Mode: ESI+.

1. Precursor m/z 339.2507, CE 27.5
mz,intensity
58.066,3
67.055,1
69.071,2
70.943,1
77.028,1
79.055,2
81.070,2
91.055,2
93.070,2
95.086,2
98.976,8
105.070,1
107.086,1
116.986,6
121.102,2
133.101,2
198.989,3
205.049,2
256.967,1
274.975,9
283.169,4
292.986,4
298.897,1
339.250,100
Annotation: Low-mass fragments fit 133.101 C10H13+, 121.102 C9H13+, 107.086 C8H11+, 105.070 C8H9+, 95.086 C7H11+, 93.070 C7H9+, 91.055 C7H7+, 81.070 C6H9+, 79.055 C6H7+, 69.071 C5H9+.

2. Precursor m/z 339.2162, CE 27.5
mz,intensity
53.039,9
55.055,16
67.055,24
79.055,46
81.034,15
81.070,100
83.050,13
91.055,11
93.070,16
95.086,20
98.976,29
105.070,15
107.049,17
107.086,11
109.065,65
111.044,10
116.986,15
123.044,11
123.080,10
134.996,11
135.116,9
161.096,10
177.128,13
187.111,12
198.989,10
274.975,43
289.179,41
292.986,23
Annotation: Likely formula C19H30O5 ([M+H]+, ion C19H31O5+).
Peak formulas, by exact mass: 177.128 C12H17O+; 161.096 C11H13O+; 135.116 C10H15+; 123.080 C8H11O+; 123.044 C7H7O2+; 111.044 C6H7O2+; 109.065 C7H9O+; 107.086 C8H11+; 107.049 C7H7O+; 105.070 C8H9+; 95.086 C7H11+; 93.070 C7H9+; 91.055 C7H7+; 83.050 C5H7O+; 81.070 C6H9+; 81.034 C5H5O+; 79.055 C6H7+; 67.055 C5H7+; 55.055 C4H7+; 53.039 C4H5+

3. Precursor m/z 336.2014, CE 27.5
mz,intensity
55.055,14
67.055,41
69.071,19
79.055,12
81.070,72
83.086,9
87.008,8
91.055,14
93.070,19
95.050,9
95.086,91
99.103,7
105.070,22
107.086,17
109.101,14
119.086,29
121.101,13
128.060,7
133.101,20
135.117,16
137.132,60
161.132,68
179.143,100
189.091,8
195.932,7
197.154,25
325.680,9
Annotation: Ion formula probably C15H30NO7+. The call may need more than this one scan.
Peak formulas, by exact mass: 197.154 C12H21O2+; 189.091 C12H13O2+; 179.143 C12H19O+; 161.132 C12H17+; 137.132 C10H17+; 135.117 C10H15+; 133.101 C10H13+; 121.101 C9H13+; 119.086 C9H11+; 109.101 C8H13+; 107.086 C8H11+; 105.070 C8H9+; 95.086 C7H11+; 95.050 C6H7O+; 93.070 C7H9+; 91.055 C7H7+; 87.008 C3H3O3+; 83.086 C6H11+; 81.070 C6H9+; 79.055 C6H7+; 69.071 C5H9+; 67.055 C5H7+; 55.055 C4H7+

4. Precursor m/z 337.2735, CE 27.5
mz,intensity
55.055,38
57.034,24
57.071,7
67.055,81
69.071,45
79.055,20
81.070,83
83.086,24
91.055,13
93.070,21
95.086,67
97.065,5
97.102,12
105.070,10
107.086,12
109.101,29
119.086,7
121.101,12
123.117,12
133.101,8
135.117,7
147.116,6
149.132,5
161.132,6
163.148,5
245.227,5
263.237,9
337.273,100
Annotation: Probably MG 18:2, C21H38O4, as [M+H-H2O]+.
Peak formulas, by exact mass: 337.273 precursor; 263.237 C18H31O+ (C3H6O2 lost); 245.227 C18H29+ (C3H8O3 lost); 163.148 C12H19+; 161.132 C12H17+; 149.132 C11H17+; 147.116 C11H15+; 135.117 C10H15+; 133.101 C10H13+; 123.117 C9H15+; 121.101 C9H13+; 119.086 C9H11+; 109.101 C8H13+; 107.086 C8H11+; 105.070 C8H9+; 97.102 C7H13+; 97.065 C6H9O+; 95.086 C7H11+; 93.070 C7H9+; 91.055 C7H7+; 83.086 C6H11+; 81.070 C6H9+; 79.055 C6H7+; 69.071 C5H9+; 67.055 C5H7+; 57.071 C4H9+; 57.034 C3H5O+; 55.055 C4H7+

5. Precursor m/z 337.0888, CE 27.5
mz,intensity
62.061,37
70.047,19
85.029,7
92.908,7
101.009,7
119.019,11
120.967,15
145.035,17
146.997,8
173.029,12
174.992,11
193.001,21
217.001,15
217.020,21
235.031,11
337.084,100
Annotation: Low-mass fragments fit 85.029 C4H5O2+, 62.061 C2H8NO+.

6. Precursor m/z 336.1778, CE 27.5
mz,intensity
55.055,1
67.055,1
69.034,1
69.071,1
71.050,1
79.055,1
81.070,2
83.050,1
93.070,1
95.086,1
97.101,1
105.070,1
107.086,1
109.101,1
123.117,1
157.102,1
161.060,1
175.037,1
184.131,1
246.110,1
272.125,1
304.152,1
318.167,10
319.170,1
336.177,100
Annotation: Ion formula probably C16H27NNaO5+.
Peak formulas, by exact mass: 336.177 precursor; 318.167 C16H25NNaO4+ (H2O lost); 304.152 C15H23NNaO4+ (CH4O lost); 246.110 C12H17NNaO3+ (C4H10O2 lost); 184.131 C8H19NNaO2+; 175.037 C8H8NaO3+; 161.060 C10H9O2+; 157.102 C12H13+; 123.117 C9H15+; 109.101 C8H13+; 107.086 C8H11+; 105.070 C8H9+; 97.101 C7H13+; 95.086 C7H11+; 93.070 C7H9+; 83.050 C5H7O+; 81.070 C6H9+; 79.055 C6H7+; 71.050 C4H7O+; 69.071 C5H9+; 69.034 C4H5O+; 67.055 C5H7+; 55.055 C4H7+

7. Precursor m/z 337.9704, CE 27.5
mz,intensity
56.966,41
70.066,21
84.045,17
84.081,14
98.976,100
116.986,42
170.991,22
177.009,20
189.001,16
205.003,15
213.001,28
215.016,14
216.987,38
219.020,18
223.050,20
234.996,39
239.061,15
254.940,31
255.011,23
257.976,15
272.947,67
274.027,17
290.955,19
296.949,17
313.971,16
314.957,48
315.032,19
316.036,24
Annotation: Low-mass fragments fit 84.081 C5H10N+, 84.045 C4H6NO+, 70.066 C4H8N+.

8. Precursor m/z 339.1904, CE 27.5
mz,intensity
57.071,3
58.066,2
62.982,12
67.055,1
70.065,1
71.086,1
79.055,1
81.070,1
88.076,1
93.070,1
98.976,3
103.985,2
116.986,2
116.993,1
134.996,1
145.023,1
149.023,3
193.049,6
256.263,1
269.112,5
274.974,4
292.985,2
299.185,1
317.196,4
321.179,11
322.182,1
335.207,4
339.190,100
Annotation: Precursor loses H2O to 321.179. Low-mass fragments fit 93.070 C7H9+, 88.076 C4H10NO+, 81.070 C6H9+, 79.055 C6H7+, 71.086 C5H11+, 70.065 C4H8N+, 67.055 C5H7+, 58.066 C3H8N+, 57.071 C4H9+.

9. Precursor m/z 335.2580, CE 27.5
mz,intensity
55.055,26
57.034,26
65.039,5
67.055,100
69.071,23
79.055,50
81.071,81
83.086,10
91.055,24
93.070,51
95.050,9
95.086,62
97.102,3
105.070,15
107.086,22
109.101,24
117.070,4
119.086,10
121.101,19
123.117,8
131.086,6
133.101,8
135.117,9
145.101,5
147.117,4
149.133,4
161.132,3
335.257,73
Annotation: A weak lead: MG 18:3, C21H36O4, [M+H-H2O]+.
Peak formulas, by exact mass: 335.257 precursor; 149.133 C11H17+; 145.101 C11H13+; 135.117 C10H15+; 133.101 C10H13+; 131.086 C10H11+; 123.117 C9H15+; 121.101 C9H13+; 119.086 C9H11+; 117.070 C9H9+; 109.101 C8H13+; 107.086 C8H11+; 105.070 C8H9+; 95.086 C7H11+; 95.050 C6H7O+; 93.070 C7H9+; 91.055 C7H7+; 83.086 C6H11+; 81.071 C6H9+; 79.055 C6H7+; 69.071 C5H9+; 67.055 C5H7+; 65.039 C5H5+; 57.034 C3H5O+; 55.055 C4H7+

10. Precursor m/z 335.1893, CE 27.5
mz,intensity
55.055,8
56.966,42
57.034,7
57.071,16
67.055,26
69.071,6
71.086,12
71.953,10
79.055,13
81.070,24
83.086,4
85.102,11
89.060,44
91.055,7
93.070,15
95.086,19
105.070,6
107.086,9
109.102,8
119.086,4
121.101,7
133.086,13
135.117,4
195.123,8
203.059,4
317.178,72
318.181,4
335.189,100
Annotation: Precursor loses H2O to 317.178. Low-mass fragments fit 135.117 C10H15+, 133.086 C6H13O3+, 121.101 C9H13+, 119.086 C9H11+, 109.102 C8H13+, 107.086 C8H11+, 105.070 C8H9+, 95.086 C7H11+, 93.070 C7H9+, 91.055 C7H7+, 89.060 C4H9O2+, 85.102 C6H13+, 83.086 C6H11+, 81.070 C6H9+, 79.055 C6H7+, 71.086 C5H11+, 69.071 C5H9+, 67.055 C5H7+, 57.071 C4H9+, 57.034 C3H5O+, 55.055 C4H7+.

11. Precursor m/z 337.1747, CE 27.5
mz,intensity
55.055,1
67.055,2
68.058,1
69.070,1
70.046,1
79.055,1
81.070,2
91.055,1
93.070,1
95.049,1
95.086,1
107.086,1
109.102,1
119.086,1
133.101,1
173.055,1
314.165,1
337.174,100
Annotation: Low-mass fragments fit 133.101 C10H13+, 119.086 C9H11+, 109.102 C8H13+, 107.086 C8H11+, 95.086 C7H11+, 95.049 C6H7O+, 93.070 C7H9+, 91.055 C7H7+, 81.070 C6H9+, 79.055 C6H7+, 69.070 C5H9+, 67.055 C5H7+, 55.055 C4H7+. Formula candidates: C17H25N2O5+, score 0.15.

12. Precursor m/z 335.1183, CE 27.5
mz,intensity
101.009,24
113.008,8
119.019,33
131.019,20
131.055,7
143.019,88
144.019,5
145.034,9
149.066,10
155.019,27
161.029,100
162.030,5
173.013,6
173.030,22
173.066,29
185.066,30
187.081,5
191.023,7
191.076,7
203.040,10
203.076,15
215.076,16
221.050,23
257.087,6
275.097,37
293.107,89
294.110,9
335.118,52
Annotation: Precursor loses C2H2O to 293.107, C2H4O2 to 275.097, C5H8O4 to 203.076, C6H10O5 to 173.066.

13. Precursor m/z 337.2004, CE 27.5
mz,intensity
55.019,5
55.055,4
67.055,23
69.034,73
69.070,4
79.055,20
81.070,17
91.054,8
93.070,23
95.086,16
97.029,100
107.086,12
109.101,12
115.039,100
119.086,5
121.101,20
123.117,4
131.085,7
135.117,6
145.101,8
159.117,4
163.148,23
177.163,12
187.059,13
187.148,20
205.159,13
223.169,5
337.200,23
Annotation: Ion formula probably C19H29O5+.
Peak formulas, by exact mass: 337.200 precursor; 223.169 C14H23O2+; 205.159 C14H21O+; 187.148 C14H19+; 187.059 C8H11O5+; 177.163 C13H21+; 163.148 C12H19+; 145.101 C11H13+; 135.117 C10H15+; 131.085 C10H11+; 121.101 C9H13+; 119.086 C9H11+; 115.039 C5H7O3+; 109.101 C8H13+; 107.086 C8H11+; 97.029 C5H5O2+; 95.086 C7H11+; 93.070 C7H9+; 91.054 C7H7+; 81.070 C6H9+; 79.055 C6H7+; 69.070 C5H9+; 69.034 C4H5O+; 67.055 C5H7+; 55.019 C3H3O+

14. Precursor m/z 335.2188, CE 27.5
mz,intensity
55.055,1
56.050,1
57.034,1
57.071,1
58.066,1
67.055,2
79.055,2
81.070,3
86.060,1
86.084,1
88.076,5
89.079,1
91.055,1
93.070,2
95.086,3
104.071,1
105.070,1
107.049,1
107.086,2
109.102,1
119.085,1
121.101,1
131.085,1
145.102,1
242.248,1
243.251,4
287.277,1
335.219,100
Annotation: Low-mass fragments fit 131.085 C10H11+, 121.101 C9H13+, 119.085 C9H11+, 109.102 C8H13+, 107.086 C8H11+, 107.049 C7H7O+, 105.070 C8H9+, 104.071 C4H10NO2+, 95.086 C7H11+, 93.070 C7H9+, 91.055 C7H7+, 88.076 C4H10NO+, 86.060 C4H8NO+, 81.070 C6H9+, 79.055 C6H7+, 67.055 C5H7+, 58.066 C3H8N+, 57.071 C4H9+, 57.034 C3H5O+, 55.055 C4H7+.

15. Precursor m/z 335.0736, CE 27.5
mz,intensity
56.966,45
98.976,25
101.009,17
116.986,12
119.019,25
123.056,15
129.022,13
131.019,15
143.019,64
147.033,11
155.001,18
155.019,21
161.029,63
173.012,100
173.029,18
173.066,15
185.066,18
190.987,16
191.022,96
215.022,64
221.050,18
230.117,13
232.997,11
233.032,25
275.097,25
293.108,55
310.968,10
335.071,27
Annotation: Low-mass fragments fit 123.056 C6H7N2O+.

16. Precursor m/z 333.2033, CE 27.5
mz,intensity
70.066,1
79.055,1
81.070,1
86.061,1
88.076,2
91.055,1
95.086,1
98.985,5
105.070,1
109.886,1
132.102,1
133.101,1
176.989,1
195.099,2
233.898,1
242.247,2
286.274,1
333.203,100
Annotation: Low-mass fragments fit 133.101 C10H13+, 132.102 C6H14NO2+, 105.070 C8H9+, 95.086 C7H11+, 91.055 C7H7+, 88.076 C4H10NO+, 86.061 C4H8NO+, 81.070 C6H9+, 79.055 C6H7+, 70.066 C4H8N+.

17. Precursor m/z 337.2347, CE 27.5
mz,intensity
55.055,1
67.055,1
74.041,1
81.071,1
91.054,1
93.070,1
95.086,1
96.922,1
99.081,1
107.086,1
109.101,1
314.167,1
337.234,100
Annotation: Ion formula probably C18H34NaO4+.
Peak formulas, by exact mass: 337.234 precursor; 109.101 C8H13+; 107.086 C8H11+; 99.081 C6H11O+; 95.086 C7H11+; 93.070 C7H9+; 91.054 C7H7+; 81.071 C6H9+; 67.055 C5H7+; 55.055 C4H7+

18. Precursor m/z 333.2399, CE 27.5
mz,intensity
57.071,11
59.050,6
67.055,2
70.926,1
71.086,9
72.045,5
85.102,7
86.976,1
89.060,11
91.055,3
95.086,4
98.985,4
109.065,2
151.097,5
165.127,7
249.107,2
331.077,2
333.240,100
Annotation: Low-mass fragments fit 109.065 C7H9O+, 95.086 C7H11+, 91.055 C7H7+, 89.060 C4H9O2+, 85.102 C6H13+, 72.045 C3H6NO+, 71.086 C5H11+, 59.050 C3H7O+, 57.071 C4H9+.

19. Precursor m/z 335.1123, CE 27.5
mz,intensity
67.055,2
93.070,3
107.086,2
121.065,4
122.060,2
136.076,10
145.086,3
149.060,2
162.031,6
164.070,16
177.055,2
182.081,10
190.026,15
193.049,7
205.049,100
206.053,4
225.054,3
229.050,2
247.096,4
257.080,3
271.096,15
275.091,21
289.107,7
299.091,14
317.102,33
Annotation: Likely formula C17H18O7 ([M+H]+, ion C17H19O7+).
Peak formulas, by exact mass: 317.102 C17H17O6+ (H2O lost); 299.091 C17H15O5+ (2 H2O lost); 289.107 C16H17O5+ (CH2O2 lost); 275.091 C15H15O5+ (C2H4O2 lost); 271.096 C16H15O4+ (CH2O2 + H2O lost); 247.096 C14H15O4+ (C3H4O3 lost); 205.049 C11H9O4+; 193.049 C10H9O4+; 190.026 C10H6O4+•

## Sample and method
Species named by the depositors: Clematis chinensis
Acquired on: Q Exactive
Study: Reference metabolome of Clematis chinensis, several tissues, redundant spectra removed
